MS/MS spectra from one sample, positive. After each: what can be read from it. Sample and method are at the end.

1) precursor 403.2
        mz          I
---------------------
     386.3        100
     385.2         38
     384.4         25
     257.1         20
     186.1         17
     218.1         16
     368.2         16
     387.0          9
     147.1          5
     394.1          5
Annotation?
Tentative composition C18H36NaO8+. This spectrum alone may not be enough to confirm it. Retention time: 2103 s. Energy setting: 35.

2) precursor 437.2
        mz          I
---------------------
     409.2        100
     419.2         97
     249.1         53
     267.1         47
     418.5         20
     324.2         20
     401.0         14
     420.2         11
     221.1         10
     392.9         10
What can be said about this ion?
Tentative composition C21H34NaO8+. This spectrum alone may not be enough to confirm it. Retention time: 2690 s. Energy setting: 35.

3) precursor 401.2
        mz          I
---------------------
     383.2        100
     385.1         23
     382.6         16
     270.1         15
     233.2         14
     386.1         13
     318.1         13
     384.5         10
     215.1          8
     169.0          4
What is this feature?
Tentative composition C18H33N4O6+. This spectrum alone may not be enough to confirm it. Retention time: 2867 s. Energy setting: 35.

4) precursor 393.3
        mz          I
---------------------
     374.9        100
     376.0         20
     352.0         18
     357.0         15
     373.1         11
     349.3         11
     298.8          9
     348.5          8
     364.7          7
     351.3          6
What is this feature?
Tentative composition C24H41O4+. This spectrum alone may not be enough to confirm it. Retention time: 3387 s. Energy setting: 35.

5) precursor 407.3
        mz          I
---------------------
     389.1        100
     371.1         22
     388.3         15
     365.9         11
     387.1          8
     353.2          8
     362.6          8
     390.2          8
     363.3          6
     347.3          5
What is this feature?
Tentative composition C24H39O5+. This spectrum alone may not be enough to confirm it. Retention time: 3469 s. Energy setting: 35.

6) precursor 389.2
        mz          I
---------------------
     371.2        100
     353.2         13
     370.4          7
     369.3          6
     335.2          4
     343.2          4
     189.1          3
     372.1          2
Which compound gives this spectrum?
Tentative composition C17H33N4O6+. This spectrum alone may not be enough to confirm it. Retention time: 3481 s. Energy setting: 35.

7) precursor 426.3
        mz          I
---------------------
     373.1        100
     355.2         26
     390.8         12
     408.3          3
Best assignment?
Tentative composition C24H44NO5+. This spectrum alone may not be enough to confirm it. Retention time: 3512 s. Energy setting: 35.

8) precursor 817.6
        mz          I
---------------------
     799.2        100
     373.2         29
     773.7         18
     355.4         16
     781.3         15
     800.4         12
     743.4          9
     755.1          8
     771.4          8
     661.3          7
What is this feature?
Tentative composition C48H81O10+. This spectrum alone may not be enough to confirm it. Retention time: 3516 s. Energy setting: 35.

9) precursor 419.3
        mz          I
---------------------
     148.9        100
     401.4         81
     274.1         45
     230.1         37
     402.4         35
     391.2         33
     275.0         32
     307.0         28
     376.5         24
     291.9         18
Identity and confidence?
Tentative composition C26H43O4+. This spectrum alone may not be enough to confirm it. Retention time: 3552 s. Energy setting: 35.

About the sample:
Organism: Homo sapiens
Mass spectrometer: Thermo LTQ XL
Study design: In-gel proteomic characterization of pooled exercise-induced sweat to deepen coverage of the sweat protein content. Pooled sweat was separated on two SDS-PAGE gels with different loading (peptide-based vs protein-based), and gel slices were analysed.
Fraction: gel slice 13
Method: gel loaded with 175ug_Peptide
Treatment: exercise on treadmill
Material: sweat
This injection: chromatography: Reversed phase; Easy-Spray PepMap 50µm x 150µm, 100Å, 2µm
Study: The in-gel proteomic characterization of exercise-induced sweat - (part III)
